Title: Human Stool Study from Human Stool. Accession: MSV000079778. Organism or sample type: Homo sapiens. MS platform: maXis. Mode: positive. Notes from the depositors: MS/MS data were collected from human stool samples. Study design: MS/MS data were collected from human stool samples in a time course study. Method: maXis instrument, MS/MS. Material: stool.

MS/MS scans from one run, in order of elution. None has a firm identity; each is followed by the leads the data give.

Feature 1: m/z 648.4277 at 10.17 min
strong (>30%): 352.250 351.247 327.227 319.221 291.229 [C19H31O2+] 247.201 191.087 [C15H11+] 165.089 [C10H13O2+] 147.066 [C6H11O4+] 103.039 [C4H7O3+]
medium (5-30%): 648.428 [C33H62NO11+ precursor] 631.394 353.260 351.157 [C22H23O4+] 345.236 321.227 320.225 273.214 248.210 209.116 [C12H17O3+] 175.093 121.062
Best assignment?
Composition C33H62NO11+; not identified further. This scan alone may not settle the call. Confidence 0.92.

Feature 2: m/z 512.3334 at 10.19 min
strong (>30%): 495.325 494.322 [C31H44NO4+] 341.280 [C24H37O+] 323.269 236.090 [C12H14NO4+] 163.146 149.130 135.114
medium (5-30%): 218.080 [C12H12NO3+] 205.156 203.176 191.143 [C13H19O+] 187.148 [C14H19+] 177.161 177.125 163.109 161.130 154.049 [C7H8NO3+] 147.116 [C11H15+] 136.038 [C7H6NO2+] 121.100 [C9H13+] 109.101 [C8H13+]
Annotation?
Likely formula C31H45NO5 ([M+H]+, ion C31H46NO5+). Class: Steroids and steroid derivatives. This scan alone may not settle the call. Confidence 0.87.
Chance of each structure for C31H45NO5 [M+H]+: CC(CCC(=O)Nc1ccc(O)c(C(=O)O)c1)C1CCC2C3CCC4CC(O)CCC4(C)C3CCC12C (in silico) (0.16); CC(CCC(=O)Nc1ccc(O)c(C(=O)O)c1)C1CCC2C3C(O)CC4CCCCC4(C)C3CCC12C (0.04); none of these (0.80)

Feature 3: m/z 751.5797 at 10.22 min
strong (>30%): 359.290 358.278 357.275 [C24H37O2+] 339.265 [C24H35O+]
medium (5-30%): 376.289 375.285 360.297 341.278 340.270 323.266 321.255 [C24H33+] 249.182 235.170 [C15H23O2+] 209.154 [C13H21O2+] 205.155 195.134 189.162 [C14H21+] 175.143 161.130 149.130 147.115 135.116 [C10H15+]
Which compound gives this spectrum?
[M+H]+ of C48H78O6; a weak lead is CC(CCC(=O)O)C1CCC2C3CCC4CC(OC(=O)CCC(C)C5CCC6C7CCC8CC(O)CCC8(C)C7CC(O)C56C)CCC4(C)C3CCC12C or something close to it. This scan alone may not settle the call. Confidence 0.50.
Chance of each structure for C48H78O6 [M+H]+: CC(CCC(=O)O)C1CCC2C3CCC4CC(OC(=O)CCC(C)C5CCC6C7CC(O)C8CC(O)CCC8(C)C7CCC56C)CCC4(C)C3CCC12C (0.09); CC(CCC(=O)OC1CCC2(C)C(CCC3C2CC(O)C2(C)C(C(C)CCC(=O)O)CCC32)C1)C1CCC2C3CCC4CC(O)CCC4(C)C3CCC12C (0.06); CC(CCC(=O)O)C1CCC2C3CCC4CC(OC(=O)CCC(C)C5CCC6C7CCC8CC(O)CCC8(C)C7CC(O)C56C)CCC4(C)C3CCC12C (0.05); CC(CCC(=O)OC1CCC2(C)C(C1)CC(O)C1C2CCC2(C)C(C(C)CCC(=O)O)CCC12)C1CCC2C3CCC4CC(O)CCC4(C)C3CCC12C (in silico) (0.05); CC(CCC(=O)O)C1CCC2C3CCC4CC(OC(=O)CCC(C)C5CCC6C7C(O)CC8CC(O)CCC8(C)C7CCC56C)CCC4(C)C3CCC12C (0.04); none of these (0.71)

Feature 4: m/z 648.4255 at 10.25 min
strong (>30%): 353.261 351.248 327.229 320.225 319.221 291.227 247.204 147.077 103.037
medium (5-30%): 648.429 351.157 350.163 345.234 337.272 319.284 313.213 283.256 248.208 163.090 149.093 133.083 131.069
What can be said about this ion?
Ranked ion formulas (unconfirmed): C32H62N3O8S+, score 0.15.

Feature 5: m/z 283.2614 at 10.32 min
strong (>30%): 149.130 135.116 [C10H15+] 121.100 [C9H13+] 109.100 [C8H13+] 107.085 [C8H11+] 97.064 [C6H9O+] 95.084 [C7H11+] 93.069 [C7H9+]
medium (5-30%): 247.238 191.177 177.161 167.141 [C11H19O+] 163.146 153.126 139.110 136.119 125.094 111.117 [C8H15+] 111.079 [C7H11O+] 108.088 97.100 [C7H13+] 91.054 [C7H7+]
Best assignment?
Likely formula C18H34O2 ([M+H]+, ion C18H35O2+). Class: Fatty Acyls. Confidence 0.86.

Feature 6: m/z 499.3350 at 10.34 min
strong (>30%): 499.334 [C29H48NaO5+ precursor]
medium (5-30%): 482.322 481.324 [C29H46NaO4+] 336.252 335.253 [C19H36NaO3+]
weak (<5%): 497.351 483.331 482.168 480.311 477.917 413.485 392.166 388.663 379.236 355.805 317.241 279.191 [C15H28NaO3+] 246.152 194.080 187.070 167.108 [C10H15O2+] 166.092
Which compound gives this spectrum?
Likely formula C29H48O5 ([M+Na]+, ion C29H48NaO5+). Class: Prenol lipids. This scan alone may not settle the call. Confidence 0.85.
Chance of each structure for C29H48O5 [M+Na]+: CC1=C(C)C(=O)C(CCC(C)(O)CCCC(C)CCCC(C)CCCC(C)C(=O)O)=C(C)C1=O (0.17); Cc1c(C)c2c(c(C)c1O)CCC(C)(CCCC(C)CCCC(C)(O)CCCC(C)C(=O)O)O2 (in silico) (0.12); none of these (0.71)

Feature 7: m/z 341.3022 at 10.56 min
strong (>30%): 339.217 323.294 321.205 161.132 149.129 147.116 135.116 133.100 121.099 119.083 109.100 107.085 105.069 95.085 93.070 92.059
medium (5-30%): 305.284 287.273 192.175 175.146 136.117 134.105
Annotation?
Composition C21H41O3+; not identified further. This scan alone may not settle the call. Much of the strong signal is not assigned to this ion.

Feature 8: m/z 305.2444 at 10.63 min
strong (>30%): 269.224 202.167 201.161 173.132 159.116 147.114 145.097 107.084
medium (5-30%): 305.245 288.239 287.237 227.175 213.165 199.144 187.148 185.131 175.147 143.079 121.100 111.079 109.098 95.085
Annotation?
Composition C20H33O2+; not identified further. This scan alone may not settle the call. Much of the strong signal is not assigned to this ion.

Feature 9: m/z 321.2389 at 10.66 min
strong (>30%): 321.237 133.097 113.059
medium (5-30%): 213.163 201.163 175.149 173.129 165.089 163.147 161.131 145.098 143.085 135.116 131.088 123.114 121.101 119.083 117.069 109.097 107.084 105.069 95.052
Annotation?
Ranked ion formulas (unconfirmed): C18H34NaO3+, score 0.09.

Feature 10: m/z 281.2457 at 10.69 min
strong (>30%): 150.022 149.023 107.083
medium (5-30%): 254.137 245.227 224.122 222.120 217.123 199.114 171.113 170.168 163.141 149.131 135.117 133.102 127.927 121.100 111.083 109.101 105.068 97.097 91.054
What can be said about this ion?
Composition C18H33O2+; not identified further. This scan alone may not settle the call. Much of the strong signal is not assigned to this ion.

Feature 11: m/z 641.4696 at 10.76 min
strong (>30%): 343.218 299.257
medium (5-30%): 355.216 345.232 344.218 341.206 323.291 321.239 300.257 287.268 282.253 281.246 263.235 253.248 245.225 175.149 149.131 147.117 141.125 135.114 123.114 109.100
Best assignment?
Unknown.

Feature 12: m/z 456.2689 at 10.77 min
strong (>30%): 456.268 [C25H39NNaO5+ precursor] 438.259 [C25H37NNaO4+]
medium (5-30%): 454.330 454.275 439.254 438.327 393.215 373.223 355.210 343.211 337.193 287.164 283.207 227.185 194.079 165.092 [C10H13O2+] 164.078 161.027 160.040 [C9H6NO2+] 149.102 141.003 132.040 [C6H7NNaO+]
What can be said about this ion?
Likely formula C25H39NO5 ([M+Na]+, ion C25H39NNaO5+). Another ion of the same compound would help confirm this. Confidence 0.74.

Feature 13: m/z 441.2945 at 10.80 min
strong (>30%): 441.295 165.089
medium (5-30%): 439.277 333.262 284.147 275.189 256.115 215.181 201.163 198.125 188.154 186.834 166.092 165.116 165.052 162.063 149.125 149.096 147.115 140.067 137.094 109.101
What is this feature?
Ranked ion formulas (unconfirmed): C23H41N2O6+, score 0.21.

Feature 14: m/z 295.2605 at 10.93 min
strong (>30%): 113.059 [C6H9O2+] 95.084 [C7H11+]
medium (5-30%): 295.259 261.212 248.238 237.060 227.902 164.111 135.112 133.102 [C10H13+] 131.082 123.114 121.102 [C9H13+] 117.957 114.064 111.080 [C7H11O+] 110.100 109.099 98.067 95.048 [C6H7O+] 94.068 91.055 [C7H7+]
Identity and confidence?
Tentative composition C19H35O2+. This scan alone may not settle the call. Confidence 0.79.
Chance of each structure for C19H34O2 [M+H]+: butan-2-yl (2E,4E)-3,7,11-trimethyldodeca-2,4-dienoate, CCC(C)OC(=O)C=C(C)C=CCC(C)CCCC(C)C (0.05); [(2E)-3,7-dimethylocta-2,6-dienyl] nonanoate, CCCCCCCCC(=O)OCC=C(C)CCC=C(C)C (0.04); CC(C=CCC(C)CCCC(C)(C)C)=CC(=O)OC(C)C (0.03); none of these (0.88)

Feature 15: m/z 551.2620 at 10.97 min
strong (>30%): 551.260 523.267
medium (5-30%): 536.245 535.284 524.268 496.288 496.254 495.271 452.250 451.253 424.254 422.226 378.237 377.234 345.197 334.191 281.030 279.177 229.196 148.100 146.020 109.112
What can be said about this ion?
Mass differences fit CO to 523.267.
